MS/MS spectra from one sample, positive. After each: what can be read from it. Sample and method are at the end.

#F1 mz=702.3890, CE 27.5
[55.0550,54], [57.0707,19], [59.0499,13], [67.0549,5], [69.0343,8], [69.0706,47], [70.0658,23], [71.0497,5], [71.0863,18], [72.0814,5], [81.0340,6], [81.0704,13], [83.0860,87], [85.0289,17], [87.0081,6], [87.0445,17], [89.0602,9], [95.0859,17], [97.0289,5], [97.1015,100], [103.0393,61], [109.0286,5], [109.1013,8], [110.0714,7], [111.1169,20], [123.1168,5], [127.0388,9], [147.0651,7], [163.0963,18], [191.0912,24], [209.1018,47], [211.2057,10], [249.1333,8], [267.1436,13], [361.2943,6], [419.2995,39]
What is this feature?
Tentative formulas, best first: C31H60NO16+ 0.61. Under C31H60NO16+: peaks explained: 419.2995 C22H43O7+, 361.2943 C20H41O5+, 267.1436 C11H23O7+, 249.1333 C11H21O6+, 211.2057 C14H27O+, 209.1018 C8H17O6+, 191.0912 C8H15O5+, 163.0963 C7H15O4+, 147.0651 C6H11O4+, 127.0388 C6H7O3+, 123.1168 C9H15+, 111.1169 C8H15+, 109.1013 C8H13+, 109.0286 C6H5O2+, 103.0393 C4H7O3+, 97.1015 C7H13+, 97.0289 C5H5O2+, 95.0859 C7H11+, 89.0602 C4H9O2+, 87.0445 C4H7O2+, 87.0081 C3H3O3+, 85.0289 C4H5O2+, 83.0860 C6H11+, 81.0704 C6H9+, 81.0340 C5H5O+, 71.0863 C5H11+, 71.0497 C4H7O+, 69.0706 C5H9+, 69.0343 C4H5O+, 67.0549 C5H7+, 59.0499 C3H7O+, 57.0707 C4H9+, 55.0550 C4H7+. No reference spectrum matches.

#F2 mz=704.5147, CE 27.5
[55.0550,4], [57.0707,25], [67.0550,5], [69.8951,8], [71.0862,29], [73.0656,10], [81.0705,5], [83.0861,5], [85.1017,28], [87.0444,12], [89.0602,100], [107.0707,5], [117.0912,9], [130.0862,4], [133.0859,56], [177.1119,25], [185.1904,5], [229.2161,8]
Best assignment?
[M+NH4]+ of C34H70O13; a weak lead is CCCCCCCCCCOCCOCCOCCOCCOCCOCCOCCOCCOCCOCCOCCOCCO or something close to it. Class: Organooxygen compounds. Confidence 0.56.
Structure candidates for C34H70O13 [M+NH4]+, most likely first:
- CCCCCCCCCCOCCOCCOCCOCCOCCOCCOCCOCCOCCOCCOCCOCCO (0.56)
- something else (0.44)
Peak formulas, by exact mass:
- 55.0550 C4H7+
- 57.0707 C4H9+
- 67.0550 C5H7+
- 71.0862 C5H11+
- 73.0656 C4H9O+
- 81.0705 C6H9+
- 83.0861 C6H11+
- 85.1017 C6H13+
- 87.0444 C4H7O2+
- 89.0602 C4H9O2+
- 107.0707 C4H11O3+
- 117.0912 C6H13O2+
- 133.0859 C6H13O3+
- 177.1119 C8H17O4+
- 185.1904 C12H25O+
- 229.2161 C14H29O2+

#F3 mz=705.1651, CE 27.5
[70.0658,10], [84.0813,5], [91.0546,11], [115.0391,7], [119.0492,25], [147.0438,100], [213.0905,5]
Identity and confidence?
Low-mass fragments fit 115.0391 C5H7O3+, 91.0546 C7H7+. Formula: undetermined. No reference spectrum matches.

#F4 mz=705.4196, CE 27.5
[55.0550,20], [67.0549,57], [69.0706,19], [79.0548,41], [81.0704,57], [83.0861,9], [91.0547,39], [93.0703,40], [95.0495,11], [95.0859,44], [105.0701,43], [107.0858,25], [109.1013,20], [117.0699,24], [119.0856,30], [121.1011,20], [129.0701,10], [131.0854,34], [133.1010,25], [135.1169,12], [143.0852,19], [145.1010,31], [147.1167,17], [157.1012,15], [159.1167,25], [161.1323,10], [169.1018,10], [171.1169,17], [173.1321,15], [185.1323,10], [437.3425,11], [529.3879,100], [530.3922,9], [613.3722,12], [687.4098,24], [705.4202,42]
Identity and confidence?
Tentative composition C39H61O11+. Confidence 0.81.
Peak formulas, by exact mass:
- 55.0550 C4H7+
- 67.0549 C5H7+
- 69.0706 C5H9+
- 79.0548 C6H7+
- 81.0704 C6H9+
- 83.0861 C6H11+
- 91.0547 C7H7+
- 93.0703 C7H9+
- 95.0495 C6H7O+
- 95.0859 C7H11+
- 105.0701 C8H9+
- 107.0858 C8H11+
- 109.1013 C8H13+
- 117.0699 C9H9+
- 119.0856 C9H11+
- 121.1011 C9H13+
- 129.0701 C10H9+
- 131.0854 C10H11+
- 133.1010 C10H13+
- 135.1169 C10H15+
- 143.0852 C11H11+
- 145.1010 C11H13+
- 147.1167 C11H15+
- 157.1012 C12H13+
- 159.1167 C12H15+
- 161.1323 C12H17+
- 169.1018 C13H13+
- 171.1169 C13H15+
- 173.1321 C13H17+
- 185.1323 C14H17+
- 437.3425 C30H45O2+
- 529.3879 C33H53O5+
- 613.3722 C36H53O8+
- 687.4098 C39H59O10+
- 705.4202 precursor

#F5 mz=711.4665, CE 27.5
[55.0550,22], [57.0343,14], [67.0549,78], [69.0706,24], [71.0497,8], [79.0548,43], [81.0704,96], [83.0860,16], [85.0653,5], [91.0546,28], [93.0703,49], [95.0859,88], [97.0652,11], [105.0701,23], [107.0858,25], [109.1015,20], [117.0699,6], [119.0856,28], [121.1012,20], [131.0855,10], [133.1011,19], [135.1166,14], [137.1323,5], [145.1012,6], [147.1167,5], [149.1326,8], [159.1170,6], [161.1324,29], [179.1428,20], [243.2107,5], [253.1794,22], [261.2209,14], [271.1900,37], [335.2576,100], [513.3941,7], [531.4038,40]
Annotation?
Precursor loses C6H12O6 to 531.4038. Tentative formulas, best first: C39H67O11+ 0.64. The first would be C39H66O11 as [M+H]+. Under C39H67O11+: peaks explained: 531.4038 C33H55O5+, 513.3941 C33H53O4+, 335.2576 C21H35O3+, 271.1900 C15H27O4+, 261.2209 C18H29O+, 253.1794 C15H25O3+, 243.2107 C18H27+, 179.1428 C12H19O+, 161.1324 C12H17+, 159.1170 C12H15+, 149.1326 C11H17+, 147.1167 C11H15+, 145.1012 C11H13+, 137.1323 C10H17+, 135.1166 C10H15+, 133.1011 C10H13+, 131.0855 C10H11+, 121.1012 C9H13+, 119.0856 C9H11+, 117.0699 C9H9+, 109.1015 C8H13+, 107.0858 C8H11+, 105.0701 C8H9+, 97.0652 C6H9O+, 95.0859 C7H11+, 93.0703 C7H9+, 91.0546 C7H7+, 85.0653 C5H9O+, 83.0860 C6H11+, 81.0704 C6H9+, 79.0548 C6H7+, 71.0497 C4H7O+, 69.0706 C5H9+, 67.0549 C5H7+, 57.0343 C3H5O+, 55.0550 C4H7+. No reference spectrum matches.

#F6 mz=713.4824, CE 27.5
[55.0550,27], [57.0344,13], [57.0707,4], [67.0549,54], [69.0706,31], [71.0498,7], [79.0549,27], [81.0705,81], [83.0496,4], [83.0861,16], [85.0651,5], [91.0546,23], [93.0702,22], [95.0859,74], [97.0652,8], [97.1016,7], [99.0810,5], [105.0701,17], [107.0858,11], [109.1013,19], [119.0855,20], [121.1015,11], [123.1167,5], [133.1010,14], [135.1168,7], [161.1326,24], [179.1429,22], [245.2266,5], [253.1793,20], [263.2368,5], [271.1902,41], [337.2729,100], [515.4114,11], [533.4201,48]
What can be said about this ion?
Precursor loses C6H12O6 to 533.4201. Tentative formulas, best first: C39H69O11+ 0.61. The first would be C39H68O11 as [M+H]+. Under C39H69O11+: fragments: 533.4201 C33H57O5+, 515.4114 C33H55O4+, 337.2729 C21H37O3+, 271.1902 C15H27O4+, 263.2368 C18H31O+, 253.1793 C15H25O3+, 245.2266 C18H29+, 179.1429 C12H19O+, 161.1326 C12H17+, 135.1168 C10H15+, 133.1010 C10H13+, 123.1167 C9H15+, 121.1015 C9H13+, 119.0855 C9H11+, 109.1013 C8H13+, 107.0858 C8H11+, 105.0701 C8H9+, 99.0810 C6H11O+, 97.1016 C7H13+, 97.0652 C6H9O+, 95.0859 C7H11+, 93.0702 C7H9+, 91.0546 C7H7+, 85.0651 C5H9O+, 83.0861 C6H11+, 83.0496 C5H7O+, 81.0705 C6H9+, 79.0549 C6H7+, 71.0498 C4H7O+, 69.0706 C5H9+, 67.0549 C5H7+, 57.0707 C4H9+, 57.0344 C3H5O+, 55.0550 C4H7+. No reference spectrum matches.

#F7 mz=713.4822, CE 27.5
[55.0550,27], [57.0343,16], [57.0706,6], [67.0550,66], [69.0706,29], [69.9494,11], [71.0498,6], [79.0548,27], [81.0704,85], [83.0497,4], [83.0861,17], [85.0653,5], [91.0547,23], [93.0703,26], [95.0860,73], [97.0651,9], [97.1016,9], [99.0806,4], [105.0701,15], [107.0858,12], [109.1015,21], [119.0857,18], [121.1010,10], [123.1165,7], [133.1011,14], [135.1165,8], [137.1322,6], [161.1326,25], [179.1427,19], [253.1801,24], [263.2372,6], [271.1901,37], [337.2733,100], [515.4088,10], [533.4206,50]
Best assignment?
Precursor loses C6H12O6 to 533.4206. Tentative formulas, best first: C39H69O11+ 0.60. The first would be C39H68O11 as [M+H]+. Under C39H69O11+: peaks explained: 533.4206 C33H57O5+, 515.4088 C33H55O4+, 337.2733 C21H37O3+, 271.1901 C15H27O4+, 263.2372 C18H31O+, 253.1801 C15H25O3+, 179.1427 C12H19O+, 161.1326 C12H17+, 137.1322 C10H17+, 135.1165 C10H15+, 133.1011 C10H13+, 123.1165 C9H15+, 121.1010 C9H13+, 119.0857 C9H11+, 109.1015 C8H13+, 107.0858 C8H11+, 105.0701 C8H9+, 99.0806 C6H11O+, 97.1016 C7H13+, 97.0651 C6H9O+, 95.0860 C7H11+, 93.0703 C7H9+, 91.0547 C7H7+, 85.0653 C5H9O+, 83.0861 C6H11+, 83.0497 C5H7O+, 81.0704 C6H9+, 79.0548 C6H7+, 71.0498 C4H7O+, 69.0706 C5H9+, 67.0550 C5H7+, 57.0706 C4H9+, 57.0343 C3H5O+, 55.0550 C4H7+. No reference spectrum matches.

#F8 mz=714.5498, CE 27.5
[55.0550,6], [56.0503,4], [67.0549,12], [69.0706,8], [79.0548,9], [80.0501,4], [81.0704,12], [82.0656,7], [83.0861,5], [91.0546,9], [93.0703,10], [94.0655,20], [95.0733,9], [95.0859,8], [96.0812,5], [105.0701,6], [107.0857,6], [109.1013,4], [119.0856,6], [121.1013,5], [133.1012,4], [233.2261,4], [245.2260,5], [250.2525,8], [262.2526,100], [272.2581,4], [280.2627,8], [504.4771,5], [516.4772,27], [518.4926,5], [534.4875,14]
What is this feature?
Tentatively the lipid HexCer 34:2;O3 (C40H75NO9, [M+H]+). Confidence 0.61.
Peak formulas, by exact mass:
- 55.0550 C4H7+
- 56.0503 C3H6N+
- 67.0549 C5H7+
- 69.0706 C5H9+
- 79.0548 C6H7+
- 80.0501 C5H6N+
- 81.0704 C6H9+
- 82.0656 C5H8N+
- 83.0861 C6H11+
- 91.0546 C7H7+
- 93.0703 C7H9+
- 94.0655 C6H8N+
- 95.0859 C7H11+
- 96.0812 C6H10N+
- 105.0701 C8H9+
- 107.0857 C8H11+
- 109.1013 C8H13+
- 119.0856 C9H11+
- 121.1013 C9H13+
- 133.1012 C10H13+
- 233.2261 C17H29+
- 245.2260 C18H29+
- 250.2525 C17H32N+
- 262.2526 C18H32N+
- 272.2581 C16H34NO2+
- 504.4771 C33H62NO2+
- 516.4772 C34H62NO2+
- 518.4926 C34H64NO2+
- 534.4875 C34H64NO3+

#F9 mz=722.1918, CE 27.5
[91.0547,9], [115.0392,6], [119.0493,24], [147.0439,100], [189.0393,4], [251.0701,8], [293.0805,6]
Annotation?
Likely formula C32H32O18 ([M+NH4]+, ion C32H36NO18+). Confidence 0.88.
Peak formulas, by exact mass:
- 91.0547 C7H7+
- 115.0392 C5H7O3+
- 119.0493 C8H7O+
- 147.0439 C9H7O2+
- 189.0393 C7H9O6+
- 251.0701 C16H11O3+
- 293.0805 C18H13O4+

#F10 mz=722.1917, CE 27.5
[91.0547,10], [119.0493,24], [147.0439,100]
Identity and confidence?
Likely formula C32H32O18 ([M+NH4]+, ion C32H36NO18+). Confidence 0.88.
Peak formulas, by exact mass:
- 91.0547 C7H7+
- 119.0493 C8H7O+
- 147.0439 C9H7O2+

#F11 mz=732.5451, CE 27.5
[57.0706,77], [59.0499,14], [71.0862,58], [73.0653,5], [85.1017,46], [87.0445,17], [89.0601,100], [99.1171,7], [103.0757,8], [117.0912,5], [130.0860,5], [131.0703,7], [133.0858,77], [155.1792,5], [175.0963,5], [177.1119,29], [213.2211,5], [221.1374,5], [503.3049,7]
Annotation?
Likely formula C36H74O13 ([M+NH4]+, ion C36H78NO13+). Class: Organooxygen compounds. Confidence 0.89.
Structure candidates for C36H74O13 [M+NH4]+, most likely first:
- CCCCCCCCCCCCOCCOCCOCCOCCOCCOCCOCCOCCOCCOCCOCCOCCO (0.46)
- something else (0.54)
Peak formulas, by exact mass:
- 57.0706 C4H9+
- 59.0499 C3H7O+
- 71.0862 C5H11+
- 73.0653 C4H9O+
- 85.1017 C6H13+
- 87.0445 C4H7O2+
- 89.0601 C4H9O2+
- 99.1171 C7H15+
- 103.0757 C5H11O2+
- 117.0912 C6H13O2+
- 131.0703 C6H11O3+
- 133.0858 C6H13O3+
- 155.1792 C11H23+
- 175.0963 C8H15O4+
- 177.1119 C8H17O4+
- 213.2211 C14H29O+

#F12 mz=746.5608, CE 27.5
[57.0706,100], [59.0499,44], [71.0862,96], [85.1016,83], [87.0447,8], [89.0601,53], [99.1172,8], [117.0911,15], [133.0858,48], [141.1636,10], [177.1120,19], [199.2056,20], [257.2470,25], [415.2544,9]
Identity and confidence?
Likely formula C37H76O13 ([M+NH4]+, ion C37H80NO13+). Confidence 0.82.
Structure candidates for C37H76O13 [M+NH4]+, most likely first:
- CCCCCCCCCCOCC(C)OCC(C)OCC(C)OCCOCCOCCOCCOCCOCCOCCOCCOCCO (in silico) (0.18)
- something else (0.82)
Peak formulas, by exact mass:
- 57.0706 C4H9+
- 59.0499 C3H7O+
- 71.0862 C5H11+
- 85.1016 C6H13+
- 87.0447 C4H7O2+
- 89.0601 C4H9O2+
- 99.1172 C7H15+
- 117.0911 C6H13O2+
- 133.0858 C6H13O3+
- 141.1636 C10H21+
- 177.1120 C8H17O4+
- 199.2056 C13H27O+
- 257.2470 C16H33O2+
- 415.2544 C18H39O10+

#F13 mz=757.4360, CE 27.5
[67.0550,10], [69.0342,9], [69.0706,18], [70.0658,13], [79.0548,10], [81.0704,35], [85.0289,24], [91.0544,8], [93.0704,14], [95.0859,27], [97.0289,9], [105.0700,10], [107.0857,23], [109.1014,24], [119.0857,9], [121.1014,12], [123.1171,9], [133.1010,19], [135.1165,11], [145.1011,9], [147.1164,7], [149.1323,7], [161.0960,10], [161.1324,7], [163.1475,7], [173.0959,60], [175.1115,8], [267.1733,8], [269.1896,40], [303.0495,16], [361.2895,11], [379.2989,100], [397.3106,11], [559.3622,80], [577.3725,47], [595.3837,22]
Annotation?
Precursor loses C6H10O5 to 595.3837, C6H12O6 to 577.3725. Low-mass fragments fit 161.1324 C12H17+, 149.1323 C11H17+, 145.1011 C11H13+, 135.1165 C10H15+, 133.1010 C10H13+, 123.1171 C9H15+, 121.1014 C9H13+, 119.0857 C9H11+, 109.1014 C8H13+, 107.0857 C8H11+, 105.0700 C8H9+, 97.0289 C5H5O2+, 95.0859 C7H11+, 93.0704 C7H9+, 91.0544 C7H7+, 85.0289 C4H5O2+, 81.0704 C6H9+, 79.0548 C6H7+, 70.0658 C4H8N+. Formula: undetermined. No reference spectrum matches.

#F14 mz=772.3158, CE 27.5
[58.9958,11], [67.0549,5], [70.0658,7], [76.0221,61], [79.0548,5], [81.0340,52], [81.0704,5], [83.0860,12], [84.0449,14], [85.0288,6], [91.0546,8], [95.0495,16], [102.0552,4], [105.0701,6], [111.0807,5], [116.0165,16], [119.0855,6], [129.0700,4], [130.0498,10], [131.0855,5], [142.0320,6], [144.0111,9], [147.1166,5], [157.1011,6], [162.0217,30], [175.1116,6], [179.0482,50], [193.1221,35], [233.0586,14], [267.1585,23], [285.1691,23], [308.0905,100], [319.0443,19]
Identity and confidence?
Low-mass fragments fit 157.1011 C12H13+, 130.0498 C5H8NO3+, 119.0855 C9H11+, 105.0701 C8H9+, 95.0495 C6H7O+, 91.0546 C7H7+, 85.0288 C4H5O2+, 84.0449 C4H6NO+, 83.0860 C6H11+, 81.0340 C5H5O+, 79.0548 C6H7+, 70.0658 C4H8N+. Formula: undetermined. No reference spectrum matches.

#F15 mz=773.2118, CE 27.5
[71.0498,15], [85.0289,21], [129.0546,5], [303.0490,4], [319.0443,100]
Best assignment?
[M+H]+ of C33H40O21; a weak lead is Myricetin 3-(2G-rhamnosylrutinoside), CC1OC(OCC2OC(Oc3c(-c4cc(O)c(O)c(O)c4)oc4cc(O)cc(O)c4c3=O)C(OC3OC(C)C(O)C(O)C3O)C(O)C2O)C(O)C(O)C1O or something close to it. Confidence 0.52.
Peak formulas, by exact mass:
- 71.0498 C4H7O+
- 85.0289 C4H5O2+
- 129.0546 C6H9O3+
- 319.0443 C15H11O8+

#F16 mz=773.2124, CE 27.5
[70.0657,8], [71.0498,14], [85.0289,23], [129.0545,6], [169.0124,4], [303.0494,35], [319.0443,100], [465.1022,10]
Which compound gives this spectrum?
[M+H]+ of C33H40O21; a weak lead is Myricetin 3-(2G-rhamnosylrutinoside), CC1OC(OCC2OC(Oc3c(-c4cc(O)c(O)c(O)c4)oc4cc(O)cc(O)c4c3=O)C(OC3OC(C)C(O)C(O)C3O)C(O)C2O)C(O)C(O)C1O or something close to it. Class: Flavonoids. Confidence 0.52.
Peak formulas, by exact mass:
- 71.0498 C4H7O+
- 85.0289 C4H5O2+
- 129.0545 C6H9O3+
- 169.0124 C7H5O5+
- 303.0494 C15H11O7+
- 319.0443 C15H11O8+
- 465.1022 C21H21O12+

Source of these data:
Study organism: Polygonatum cyrtonema
Mass spectrometer: Q Exactive
Project: Reference metabolome of Polygonatum cyrtonema, several tissues, redundant spectra removed
